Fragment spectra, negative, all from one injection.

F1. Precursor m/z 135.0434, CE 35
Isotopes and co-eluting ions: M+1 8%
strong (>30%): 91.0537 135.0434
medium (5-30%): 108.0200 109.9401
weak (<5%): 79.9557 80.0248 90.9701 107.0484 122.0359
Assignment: Precursor loses CO2 to 91.0537. Low-mass fragments fit 122.0359 C5H4N3O-, 108.0200 C4H2N3O-. Elutes at 2.2 min.

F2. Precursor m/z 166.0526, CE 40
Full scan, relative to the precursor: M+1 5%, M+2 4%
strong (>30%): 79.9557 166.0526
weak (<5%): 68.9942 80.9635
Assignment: Likely inorganic or metal-containing ion. A better scan would help confirm this. Elutes at 2.5 min.

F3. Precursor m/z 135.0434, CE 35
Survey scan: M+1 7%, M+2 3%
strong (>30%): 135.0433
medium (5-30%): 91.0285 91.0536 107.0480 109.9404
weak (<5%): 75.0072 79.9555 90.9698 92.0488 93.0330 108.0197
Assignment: Precursor loses CO to 107.0480, CO2 to 91.0536. Low-mass fragments fit 108.0197 C4H2N3O-. Elutes at 2.6 min.

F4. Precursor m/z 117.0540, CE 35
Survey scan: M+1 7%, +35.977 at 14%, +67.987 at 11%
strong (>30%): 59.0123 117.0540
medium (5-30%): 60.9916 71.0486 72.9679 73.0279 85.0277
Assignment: Precursor loses CH2O2 to 71.0486, C4H8 to 60.9916. Elutes at 2.8 min.

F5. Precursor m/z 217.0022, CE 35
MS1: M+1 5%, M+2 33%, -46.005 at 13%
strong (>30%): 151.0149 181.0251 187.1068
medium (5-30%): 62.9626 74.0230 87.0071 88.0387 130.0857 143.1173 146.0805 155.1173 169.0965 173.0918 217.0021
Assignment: Tentative composition C7H6ClN2O4-. Much of the strong signal is not assigned to this ion. Elutes at 2.8 min.

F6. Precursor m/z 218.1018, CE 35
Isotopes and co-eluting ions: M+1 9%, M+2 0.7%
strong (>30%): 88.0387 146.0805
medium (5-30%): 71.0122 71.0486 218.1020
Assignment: pantothenic acid, CC(C)(CO)C(O)C(=O)NCCC(=O)O; C9H17NO5, [M-H]-. No standard was run. Elutes at 2.9 min.

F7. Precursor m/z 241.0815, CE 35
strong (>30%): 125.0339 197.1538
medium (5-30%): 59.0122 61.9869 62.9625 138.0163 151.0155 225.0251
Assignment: Tentatively Thymidine, Cc1cn(C2CC(O)C(CO)O2)c(=O)[nH]c1=O (C10H14N2O5, [M-H]-). Likely class: Pyrimidine nucleosides. The spectrum may be mixed. Elutes at 3.0 min.
Possible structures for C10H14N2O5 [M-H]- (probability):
Thymidine, Cc1cn(C2CC(O)C(CO)O2)c(=O)[nH]c1=O, p=70%
other, p=30%

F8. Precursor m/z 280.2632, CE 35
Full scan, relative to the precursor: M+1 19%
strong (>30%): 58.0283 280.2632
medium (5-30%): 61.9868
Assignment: Composition C18H34NO-; not identified further. Much of the strong signal is not assigned to this ion. Elutes at 3.0 min.

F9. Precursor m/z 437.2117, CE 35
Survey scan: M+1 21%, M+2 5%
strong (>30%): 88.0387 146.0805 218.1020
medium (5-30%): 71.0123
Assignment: Tentative composition C18H33N2O10-. Another ion of the same compound would help confirm this. Elutes at 3.1 min.

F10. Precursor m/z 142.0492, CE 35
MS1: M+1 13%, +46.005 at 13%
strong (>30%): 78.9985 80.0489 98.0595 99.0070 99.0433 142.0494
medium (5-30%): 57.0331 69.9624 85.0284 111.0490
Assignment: Precursor loses HNCO to 99.0433, CO2 to 98.0595. Elutes at 3.3 min.

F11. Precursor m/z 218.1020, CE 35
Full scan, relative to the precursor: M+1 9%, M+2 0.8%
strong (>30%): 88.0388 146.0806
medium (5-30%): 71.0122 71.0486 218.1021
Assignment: pantothenic acid, CC(C)(CO)C(O)C(=O)NCCC(=O)O; C9H17NO5, [M-H]-. No standard was run. Elutes at 3.3 min.

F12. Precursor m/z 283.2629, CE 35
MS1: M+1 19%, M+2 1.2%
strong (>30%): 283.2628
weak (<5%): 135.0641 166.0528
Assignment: Composition C18H35O2-; not identified further. A better scan would help confirm this. Elutes at 3.5 min.

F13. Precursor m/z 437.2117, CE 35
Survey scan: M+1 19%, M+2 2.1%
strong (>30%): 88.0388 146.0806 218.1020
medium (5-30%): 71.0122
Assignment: Composition C18H33N2O10-; not identified further. Another ion of the same compound would help confirm this. Elutes at 3.5 min.

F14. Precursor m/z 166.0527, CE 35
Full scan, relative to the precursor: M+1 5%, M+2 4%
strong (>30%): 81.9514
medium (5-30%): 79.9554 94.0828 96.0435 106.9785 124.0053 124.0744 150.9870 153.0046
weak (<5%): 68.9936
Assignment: Likely inorganic or metal-containing ion. Elutes at 3.5 min.

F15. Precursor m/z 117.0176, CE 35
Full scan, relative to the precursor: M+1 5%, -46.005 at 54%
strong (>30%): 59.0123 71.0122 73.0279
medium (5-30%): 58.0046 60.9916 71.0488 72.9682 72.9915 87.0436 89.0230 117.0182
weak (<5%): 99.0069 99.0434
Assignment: Precursor loses CO2 to 73.0279, CH2O2 to 71.0122. Elutes at 3.5 min.

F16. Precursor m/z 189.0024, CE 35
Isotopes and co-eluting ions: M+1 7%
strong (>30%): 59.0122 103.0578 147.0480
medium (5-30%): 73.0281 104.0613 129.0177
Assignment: Tentative composition C6H5O7-. A better scan would help confirm this. Much of the strong signal is not assigned to this ion. Elutes at 3.6 min.

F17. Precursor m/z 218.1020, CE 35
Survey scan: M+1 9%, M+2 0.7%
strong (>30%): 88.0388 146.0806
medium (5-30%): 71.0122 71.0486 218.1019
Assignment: pantothenic acid, CC(C)(CO)C(O)C(=O)NCCC(=O)O; C9H17NO5, [M-H]-. No standard was run. Elutes at 3.7 min.

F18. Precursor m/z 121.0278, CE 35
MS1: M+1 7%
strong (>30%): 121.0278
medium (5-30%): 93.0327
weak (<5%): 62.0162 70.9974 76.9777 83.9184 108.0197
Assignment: Precursor loses CO to 93.0327. Low-mass fragments fit 108.0197 C4H2N3O-. Elutes at 3.8 min.

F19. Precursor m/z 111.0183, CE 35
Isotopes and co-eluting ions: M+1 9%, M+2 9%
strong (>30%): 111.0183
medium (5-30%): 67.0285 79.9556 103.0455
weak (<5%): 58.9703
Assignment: Likely inorganic or metal-containing ion. A better scan would help confirm this. Elutes at 3.8 min.

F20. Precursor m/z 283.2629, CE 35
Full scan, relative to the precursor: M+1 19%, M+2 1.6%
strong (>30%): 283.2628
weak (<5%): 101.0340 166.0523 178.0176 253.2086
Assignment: Tentative composition C18H35O2-. Elutes at 3.9 min.

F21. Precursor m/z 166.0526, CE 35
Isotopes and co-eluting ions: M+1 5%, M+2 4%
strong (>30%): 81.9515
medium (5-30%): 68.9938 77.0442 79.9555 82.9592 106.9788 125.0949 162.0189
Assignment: Likely inorganic or metal-containing ion. A better scan would help confirm this. Elutes at 4.0 min.

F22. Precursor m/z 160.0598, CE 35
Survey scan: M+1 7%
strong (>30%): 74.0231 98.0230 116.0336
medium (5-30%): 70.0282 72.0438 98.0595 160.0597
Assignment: Likely N-acetyl-threonine, CC(=O)NC(C(=O)O)C(C)O (C6H11NO4, [M-H]-). Much of the strong signal is not assigned to this ion. Elutes at 4.0 min.

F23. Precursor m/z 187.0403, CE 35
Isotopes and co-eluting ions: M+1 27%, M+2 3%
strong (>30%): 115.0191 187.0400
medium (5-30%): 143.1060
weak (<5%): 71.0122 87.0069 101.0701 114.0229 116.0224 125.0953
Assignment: Candidate ion formulas, none certain: C11H7O3- (score 0.22, explains 31%). Elutes at 4.1 min.

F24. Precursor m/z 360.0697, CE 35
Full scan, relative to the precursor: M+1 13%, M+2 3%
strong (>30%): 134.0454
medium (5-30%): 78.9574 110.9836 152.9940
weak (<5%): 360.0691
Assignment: Likely COP(=O)(O)OCC1OC(n2cnc3c(N)ncnc32)C(O)C1O (C11H16N5O7P, [M-H]-). Likely class: Purine nucleotides. Elutes at 4.1 min.
Possible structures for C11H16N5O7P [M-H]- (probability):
COP(=O)(O)OCC1OC(n2cnc3c(N)ncnc32)C(O)C1O, p=72%
COP(=O)(O)OC1C(CO)OC(n2cnc3c(N)ncnc32)C1O, p=3%
other, p=25%
Fragment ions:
360.0691 = C11H15N5O7P- (precursor)
134.0454 = C4H8NO4-

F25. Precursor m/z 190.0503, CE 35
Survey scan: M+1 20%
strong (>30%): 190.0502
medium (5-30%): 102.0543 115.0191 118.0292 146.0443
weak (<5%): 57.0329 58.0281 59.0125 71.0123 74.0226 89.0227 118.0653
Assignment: Tentative composition C10H8NO3-. A better scan would help confirm this. Elutes at 4.1 min.
Fragment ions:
190.0502 = C10H8NO3- (precursor)
118.0292 = C7H4NO-

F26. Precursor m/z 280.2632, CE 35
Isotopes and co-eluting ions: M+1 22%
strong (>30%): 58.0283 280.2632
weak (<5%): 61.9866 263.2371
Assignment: Composition C18H34NO-; not identified further. Elutes at 4.3 min.

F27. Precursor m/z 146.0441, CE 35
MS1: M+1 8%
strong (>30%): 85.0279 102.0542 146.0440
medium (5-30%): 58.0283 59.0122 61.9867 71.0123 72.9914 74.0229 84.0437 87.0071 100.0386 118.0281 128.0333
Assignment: Precursor loses H2O to 128.0333, CO2 to 102.0542, CH2O2 to 100.0386, C2H5NO2 to 71.0123. Elutes at 4.3 min.

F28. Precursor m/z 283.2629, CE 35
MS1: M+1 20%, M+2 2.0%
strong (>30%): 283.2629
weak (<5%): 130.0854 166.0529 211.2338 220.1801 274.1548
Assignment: Tentative composition C18H35O2-. Elutes at 4.4 min.

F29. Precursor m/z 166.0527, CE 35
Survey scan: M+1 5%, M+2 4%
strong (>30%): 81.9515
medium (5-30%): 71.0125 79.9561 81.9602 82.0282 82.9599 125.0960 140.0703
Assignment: Likely inorganic or metal-containing ion. Elutes at 4.4 min.

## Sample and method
Source: Mus musculus
MS platform: Thermo Q Exactive Orbitrap
Study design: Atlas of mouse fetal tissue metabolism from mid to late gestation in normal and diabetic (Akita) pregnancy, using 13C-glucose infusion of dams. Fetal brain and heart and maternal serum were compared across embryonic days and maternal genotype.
Time: embryonic day 12
Treatment: 13C-glucose infusion of dam for 3 hours
Genotype: Akita diabetic dam
Material: fetal heart
Health: diabetic pregnancy (hyperglycemic)
Study: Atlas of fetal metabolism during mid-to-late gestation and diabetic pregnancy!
